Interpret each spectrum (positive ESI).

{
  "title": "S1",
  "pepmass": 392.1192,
  "peakList": {"71.086": [15, "C5H11+"],"149.023": [69, "C8H5O3+"],"150.027": 33,"167.071": [18, "C9H11O3+"],"207.065": [17, "C11H11O4+"],"219.066": [15, "C12H11O4+"],"221.081": [16, "C12H13O4+"],"247.061": [18, "C13H11O5+"],"249.076": [19, "C13H13O5+"],"251.055": [21, "C12H11O6+"],"265.071": [35, "C13H13O6+"],"267.086": [18, "C13H15O6+"],"275.058": 22,"275.087": 20,"283.082": [21, "C13H15O7+"],"293.066": [67, "C14H13O7+ (CH9NO4 lost)"],"293.102": 31,"297.061": [19, "C13H13O8+ (C2H9NO3 lost)"],"311.076": [85, "C14H15O8+ (CH7NO3 lost)"],"311.112": 21,"321.061": [40, "C15H13O8+ (H9NO3 lost)"],"321.098": 35,"329.087": [36, "C14H17O9+ (CH5NO2 lost)"],"339.071": [100, "C15H15O9+ (2 H2O + NH3 lost)"],"339.108": 44,"357.082": [94, "C15H17O10+ (H2O + NH3 lost)"],"357.119": 34,"375.090": 27}
}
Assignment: Likely formula C15H18O11 ([M+NH4]+, ion C15H22NO11+). Confidence 0.89. Retention time: 158 s.

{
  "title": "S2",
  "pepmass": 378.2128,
  "peakList": {"57.070": [6, "C4H9+"],"60.081": [20, "C3H10N+"],"71.049": [4, "C4H7O+"],"83.049": [17, "C5H7O+"],"87.081": [5, "C5H11O+"],"97.065": [4, "C6H9O+"],"99.044": [24, "C5H7O2+"],"111.044": [9, "C6H7O2+"],"113.060": [11, "C6H9O2+"],"115.076": [22, "C6H11O2+"],"127.039": [4, "C6H7O3+"],"141.054": [5, "C7H9O3+"],"233.081": 3,"251.055": 4,"261.076": 4,"269.066": 3,"279.050": 5,"279.087": 8,"297.061": 10,"297.097": 9,"307.082": 6,"315.071": 5,"315.107": 4,"325.055": 9,"325.092": 14,"343.065": 11,"343.103": 12,"378.212": [100, "precursor"]}
}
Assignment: Best ion formula, uncertain: C17H32NO8+. Confidence 0.69. Retention time: 159 s.

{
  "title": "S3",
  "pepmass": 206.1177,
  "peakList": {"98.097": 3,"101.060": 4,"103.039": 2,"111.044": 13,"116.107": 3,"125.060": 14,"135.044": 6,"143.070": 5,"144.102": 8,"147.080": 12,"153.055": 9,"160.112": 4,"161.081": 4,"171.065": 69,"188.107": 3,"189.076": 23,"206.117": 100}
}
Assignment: Best ion formula, uncertain: C12H16NO2+. The call may need more than this one scan. Retention time: 159 s.

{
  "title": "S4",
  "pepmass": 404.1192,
  "peakList": {"203.071": [15, "C12H11O3+"],"217.085": [17, "C13H13O3+"],"219.065": [15, "C12H11O4+"],"231.065": [15, "C13H11O4+"],"233.081": [18, "C13H13O4+"],"245.081": [15, "C14H13O4+"],"259.060": [23, "C14H11O5+"],"261.076": [17, "C14H13O5+"],"277.071": [36, "C14H13O6+"],"279.087": [14, "C14H15O6+"],"287.059": 19,"287.087": 19,"295.082": [20, "C14H15O7+"],"305.066": [51, "C15H13O7+ (CH9NO4 lost)"],"305.102": 36,"307.082": [15, "C15H15O7+ (CH7NO4 lost)"],"309.061": [15, "C14H13O8+ (C2H9NO3 lost)"],"323.077": [78, "C15H15O8+ (CH7NO3 lost)"],"323.113": 29,"333.060": [36, "C16H13O8+ (H9NO3 lost)"],"333.098": 29,"341.087": [43, "C15H17O9+ (CH5NO2 lost)"],"351.071": [81, "C16H15O9+ (2 H2O + NH3 lost)"],"351.109": 57,"369.044": 17,"369.082": [100, "C16H17O10+ (H2O + NH3 lost)"],"369.119": 49,"387.092": [37, "C16H19O11+ (NH3 lost)"]}
}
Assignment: Likely formula C16H18O11 ([M+NH4]+, ion C16H22NO11+). Confidence 0.88. Retention time: 159 s.

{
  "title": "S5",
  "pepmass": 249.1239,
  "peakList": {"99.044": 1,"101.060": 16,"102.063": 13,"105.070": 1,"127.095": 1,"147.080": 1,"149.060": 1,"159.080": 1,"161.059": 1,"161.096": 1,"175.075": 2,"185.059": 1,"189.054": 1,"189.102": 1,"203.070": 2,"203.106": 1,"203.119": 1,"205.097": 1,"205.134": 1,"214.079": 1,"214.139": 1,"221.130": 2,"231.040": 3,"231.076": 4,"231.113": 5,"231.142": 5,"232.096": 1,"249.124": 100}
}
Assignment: Best ion formula, uncertain: C13H17N2O3+. Retention time: 161 s.

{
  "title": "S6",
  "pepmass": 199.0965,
  "peakList": {"69.070": [12, "C5H9+"],"81.070": [14, "C6H9+"],"93.070": [38, "C7H9+"],"95.049": [52, "C6H7O+"],"97.065": [34, "C6H9O+"],"107.086": [35, "C8H11+ (C2H4O4 lost)"],"109.065": [31, "C7H9O+ (C3H6O3 lost)"],"111.044": [29, "C6H7O2+ (C4H8O2 lost)"],"111.081": [53, "C7H11O+ (C3H4O3 lost)"],"114.066": 13,"121.065": [33, "C8H9O+ (C2H6O3 lost)"],"125.003": 13,"125.060": [49, "C7H9O2+ (C3H6O2 lost)"],"125.096": [14, "C8H13O+ (C2H2O3 lost)"],"135.080": [58, "C9H11O+ (CH2O2 + H2O lost)"],"137.096": [12, "C9H13O+ (CH2O3 lost)"],"139.075": [100, "C8H11O2+ (C2H4O2 lost)"],"141.055": [36, "C7H9O3+ (C3H6O lost)"],"153.055": [45, "C8H9O3+ (C2H6O lost)"],"153.091": [54, "C9H13O2+ (CH2O2 lost)"],"154.086": 15,"157.098": 13,"158.003": 11,"163.075": [32, "C10H11O2+ (2 H2O lost)"],"181.050": 14,"181.085": 70,"182.081": 13,"199.097": [34, "precursor"]}
}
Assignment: Likely formula C10H14O4 ([M+H]+, ion C10H15O4+). Confidence 0.83. Retention time: 161 s.

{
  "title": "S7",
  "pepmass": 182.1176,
  "peakList": {"94.065": [4, "C6H8N+ (C4H8O2 lost)"],"96.972": 2,"103.076": [3, "C5H11O2+ (C5H5N lost)"],"106.065": [2, "C7H8N+ (C3H8O2 lost)"],"109.065": [2, "C7H9O+ (C3H7NO lost)"],"112.076": [5, "C6H10NO+ (C4H6O lost)"],"112.967": 5,"115.075": [3, "C6H11O2+ (C4H5N lost)"],"119.073": [5, "C8H9N+•"],"120.081": [21, "C8H10N+ (C2H6O2 lost)"],"122.060": [4, "C7H8NO+ (C3H8O lost)"],"123.044": [3, "C7H7O2+ (C3H9N lost)"],"136.075": [12, "C8H10NO+ (C2H6O lost)"],"136.086": 3,"137.060": [3, "C8H9O2+ (C2H7N lost)"],"138.091": [5, "C8H12NO+ (C2H4O lost)"],"138.128": [2, "C9H16N+ (CO2 lost)"],"140.070": [10, "C7H10NO2+ (C3H6 lost)"],"140.961": 2,"146.096": [7, "C10H12N+ (2 H2O lost)"],"154.050": 3,"154.070": 3,"154.086": [5, "C8H12NO2+ (C2H4 lost)"],"158.973": 2,"164.034": 6,"164.070": 12,"164.107": [34, "C10H14NO+ (H2O lost)"],"182.117": [100, "precursor"]}
}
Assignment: Tentatively N-Phenyldiethanolamine, OCCN(CCO)c1ccccc1 or a related isomer (C10H15NO2, [M+H]+). Confidence 0.63. Retention time: 161 s.
Chance of each structure for C10H15NO2 [M+H]+: N-Phenyldiethanolamine, OCCN(CCO)c1ccccc1, p=13% | something else, p=87%

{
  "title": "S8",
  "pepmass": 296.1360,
  "peakList": {"164.093": [100, "C7H10N5+"],"232.060": 3,"232.097": 5,"236.090": 3,"250.105": 5,"260.056": 4,"260.090": 5,"278.067": 9,"278.104": 12,"278.141": 3,"296.139": 31}
}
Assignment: Tentatively n6-ethyladenosine, CCNc1ncnc2c1ncn2C1OC(CO)C(O)C1O or a related isomer (C12H17N5O4, [M+H]+). Confidence 0.62. Retention time: 162 s.
Chance of each structure for C12H17N5O4 [M+H]+: N6,N6-Dimethyladenosine, CN(C)c1ncnc2c1ncn2C1OC(CO)C(O)C1O, p=11% | n6-ethyladenosine, CCNc1ncnc2c1ncn2C1OC(CO)C(O)C1O, p=7% | something else, p=82%

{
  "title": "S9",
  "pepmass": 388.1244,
  "peakList": {"87.044": [11, "C4H7O2+"],"89.060": [22, "C4H9O2+"],"133.086": [13, "C6H13O3+"],"217.086": [14, "C13H13O3+"],"219.067": 13,"233.081": [14, "C13H13O4+"],"235.097": [11, "C13H15O4+"],"245.081": [14, "C14H13O4+"],"247.060": [15, "C13H11O5+"],"261.076": [24, "C14H13O5+"],"263.092": [14, "C14H15O5+"],"265.069": 11,"279.087": [22, "C14H15O6+"],"289.071": [33, "C15H13O6+ (CH9NO4 lost)"],"289.107": 21,"307.082": [58, "C15H15O7+ (CH7NO3 lost)"],"307.118": 20,"317.066": [23, "C16H13O7+ (H9NO3 lost)"],"317.103": 21,"325.093": [35, "C15H17O8+ (CH5NO2 lost)"],"335.039": 11,"335.077": [63, "C16H15O8+ (2 H2O + NH3 lost)"],"335.113": 39,"353.050": 18,"353.087": [100, "C16H17O9+ (H2O + NH3 lost)"],"353.124": 41,"371.097": [44, "C16H19O10+ (NH3 lost)"],"388.121": [11, "precursor"]}
}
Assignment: Likely formula C16H18O10 ([M+NH4]+, ion C16H22NO10+). Confidence 0.89. Retention time: 163 s.

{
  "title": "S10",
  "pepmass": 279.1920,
  "peakList": {"72.044": [22, "C3H6NO+"],"130.086": [100, "C6H12NO2+"],"146.063": 14,"149.023": 11,"261.086": 3,"261.123": 5}
}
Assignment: Best ion formula, uncertain: C12H27N2O5+. Another ion of the same compound would help confirm this. Confidence 0.51. Retention time: 165 s.

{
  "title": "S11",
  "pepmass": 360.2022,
  "peakList": {"62.060": [6, "C2H8NO+"],"81.070": [5, "C6H9+"],"102.092": [100, "C5H12NO+"],"123.117": [23, "C9H15+"],"128.107": 4,"233.081": 4,"261.076": 5,"279.087": 8,"289.071": 3,"297.098": 6,"307.082": 10,"307.119": 3,"325.055": 4,"325.093": 15,"325.129": 4,"343.103": 7,"360.202": [58, "precursor"]}
}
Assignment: Likely formula C17H29NO7 ([M+H]+, ion C17H30NO7+). Confidence 0.87. Retention time: 165 s.

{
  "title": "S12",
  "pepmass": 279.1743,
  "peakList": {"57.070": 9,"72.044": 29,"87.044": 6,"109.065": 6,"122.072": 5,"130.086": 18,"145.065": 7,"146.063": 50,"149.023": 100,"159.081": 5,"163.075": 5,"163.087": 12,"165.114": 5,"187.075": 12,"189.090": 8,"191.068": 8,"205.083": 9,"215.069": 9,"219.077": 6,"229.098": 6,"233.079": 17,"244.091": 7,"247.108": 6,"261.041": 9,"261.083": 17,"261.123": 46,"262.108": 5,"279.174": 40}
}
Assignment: Small ions: 109.065 C7H9O+, 87.044 C4H7O2+, 72.044 C3H6NO+, 57.070 C4H9+. Retention time: 168 s.

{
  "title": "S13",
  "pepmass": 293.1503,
  "peakList": {"101.060": [2, "C5H9O2+"],"109.065": [3, "C7H9O+"],"111.081": [3, "C7H11O+"],"123.081": [3, "C8H11O+"],"159.080": [2, "C11H11O+"],"173.096": [2, "C12H13O+"],"187.076": [2, "C12H11O2+"],"189.091": [2, "C12H13O2+"],"191.070": [2, "C11H11O3+"],"201.090": 4,"203.154": [5, "C13H19N2+ (C2H2O4 lost)"],"205.086": [2, "C12H13O3+ (C3H8N2O lost)"],"219.066": [2, "C12H11O4+ (C3H10N2 lost)"],"229.048": 3,"229.084": 4,"231.149": [29, "C14H19N2O+ (CH2O3 lost)"],"233.083": 2,"247.057": 3,"247.101": 4,"247.147": 4,"249.160": [12, "C14H21N2O2+ (CO2 lost)"],"257.084": 2,"258.074": 3,"275.060": 3,"275.101": 10,"275.139": [29, "C15H19N2O3+ (H2O lost)"],"276.085": 2,"293.150": [100, "precursor"]}
}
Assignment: Likely formula C15H20N2O4 ([M+H]+, ion C15H21N2O4+). Confidence 0.76. Retention time: 173 s.

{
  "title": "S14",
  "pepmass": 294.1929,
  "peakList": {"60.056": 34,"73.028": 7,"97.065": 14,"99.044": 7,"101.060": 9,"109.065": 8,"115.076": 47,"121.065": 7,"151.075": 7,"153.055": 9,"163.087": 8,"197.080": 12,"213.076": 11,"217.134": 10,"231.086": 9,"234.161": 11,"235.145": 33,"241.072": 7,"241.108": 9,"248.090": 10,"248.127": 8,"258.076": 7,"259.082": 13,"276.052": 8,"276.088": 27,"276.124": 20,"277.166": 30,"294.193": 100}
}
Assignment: Mass differences fit NH3 to 277.166. Small ions: 115.076 C6H11O2+, 101.060 C5H9O2+, 73.028 C3H5O2+. Retention time: 176 s.

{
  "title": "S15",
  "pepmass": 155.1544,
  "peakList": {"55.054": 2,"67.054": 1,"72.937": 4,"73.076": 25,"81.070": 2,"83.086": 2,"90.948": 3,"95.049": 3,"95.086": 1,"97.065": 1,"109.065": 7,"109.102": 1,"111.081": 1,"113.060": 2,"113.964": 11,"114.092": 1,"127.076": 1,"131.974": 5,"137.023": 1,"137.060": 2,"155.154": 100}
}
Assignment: Likely formula C9H18N2 ([M+H]+, ion C9H19N2+). Retention time: 177 s.

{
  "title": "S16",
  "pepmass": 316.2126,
  "peakList": {"62.060": [6, "C2H8NO+"],"81.070": [5, "C6H9+"],"102.092": [100, "C5H12NO+"],"115.039": 4,"123.117": [21, "C9H15+"],"128.107": 3,"235.097": 4,"263.091": 4,"281.066": 3,"281.102": 8,"299.112": 6,"316.212": [64, "precursor"]}
}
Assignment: Likely formula C16H29NO5 ([M+H]+, ion C16H30NO5+). Confidence 0.88. Retention time: 181 s.

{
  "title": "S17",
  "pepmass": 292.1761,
  "peakList": {"97.065": [15, "C6H9O+"],"101.060": [100, "C5H9O2+"],"109.065": [19, "C7H9O+"],"111.044": [12, "C6H7O2+"],"113.060": [20, "C6H9O2+"],"123.081": [11, "C8H11O+"],"125.060": [13, "C7H9O2+"],"131.070": [23, "C6H11O3+"],"137.060": [17, "C8H9O2+"],"151.075": [18, "C9H11O2+"],"153.055": [13, "C8H9O3+"],"165.091": [15, "C10H13O2+"],"169.086": 21,"183.065": 18,"193.086": [20, "C11H13O3+ (C2H13NO3 lost)"],"197.081": [14, "C10H13O4+ (C3H13NO2 lost)"],"211.061": 14,"211.097": [43, "C11H15O4+ (C2H11NO2 lost)"],"221.082": 13,"229.071": 20,"229.107": [14, "C11H17O5+ (C2H9NO lost)"],"239.092": 36,"239.128": [32, "C13H19O4+ (2 H2O + NH3 lost)"],"257.066": 21,"257.102": 53,"274.109": 20,"275.078": 13,"275.112": 14}
}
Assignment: Best ion formula, uncertain: C13H26NO6+. Confidence 0.67. Retention time: 182 s.

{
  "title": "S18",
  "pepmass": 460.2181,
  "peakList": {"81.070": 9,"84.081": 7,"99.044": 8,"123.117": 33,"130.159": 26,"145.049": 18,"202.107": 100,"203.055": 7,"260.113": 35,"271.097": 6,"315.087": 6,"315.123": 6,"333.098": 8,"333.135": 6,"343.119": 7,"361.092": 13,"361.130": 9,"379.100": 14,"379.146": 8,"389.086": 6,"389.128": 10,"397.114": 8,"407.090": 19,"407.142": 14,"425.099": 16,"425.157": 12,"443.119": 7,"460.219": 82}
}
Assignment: Small ions: 130.159 C8H20N+, 123.117 C9H15+, 99.044 C5H7O2+, 84.081 C5H10N+, 81.070 C6H9+. Candidate ion formulas, none certain: C21H34NO10+, score 0.35. Retention time: 183 s.

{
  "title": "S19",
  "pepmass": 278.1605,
  "peakList": {"95.086": [15, "C7H11+"],"97.065": [20, "C6H9O+"],"99.044": [12, "C5H7O2+"],"103.039": [92, "C4H7O3+"],"109.065": [12, "C7H9O+"],"111.081": [11, "C7H11O+"],"121.089": 16,"123.081": [73, "C8H11O+"],"139.075": [18, "C8H11O2+"],"141.055": [28, "C7H9O3+"],"141.091": [100, "C8H13O2+"],"155.070": 19,"169.086": [17, "C9H13O3+"],"179.070": [18, "C10H11O3+ (C2H13NO3 lost)"],"183.066": [13, "C9H11O4+ (C3H13NO2 lost)"],"183.101": [66, "C10H15O3+ (C2H9NO3 lost)"],"197.081": [26, "C10H13O4+ (C2H11NO2 lost)"],"199.096": [16, "C10H15O4+ (C2H9NO2 lost)"],"207.101": [14, "C12H15O3+ (H9NO3 lost)"],"215.091": [28, "C10H15O5+ (C2H9NO lost)"],"225.077": 20,"225.112": [26, "C12H17O4+ (2 H2O + NH3 lost)"],"243.087": 41,"243.123": [30, "C12H19O5+ (H2O + NH3 lost)"],"260.056": 12,"260.090": 25,"260.132": 14,"261.098": 18}
}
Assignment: Likely formula C12H20O6 ([M+NH4]+, ion C12H24NO6+). Confidence 0.86. Retention time: 186 s.

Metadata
Source given for the study: Cyanobacteria
Instrument: Q Exactive
Study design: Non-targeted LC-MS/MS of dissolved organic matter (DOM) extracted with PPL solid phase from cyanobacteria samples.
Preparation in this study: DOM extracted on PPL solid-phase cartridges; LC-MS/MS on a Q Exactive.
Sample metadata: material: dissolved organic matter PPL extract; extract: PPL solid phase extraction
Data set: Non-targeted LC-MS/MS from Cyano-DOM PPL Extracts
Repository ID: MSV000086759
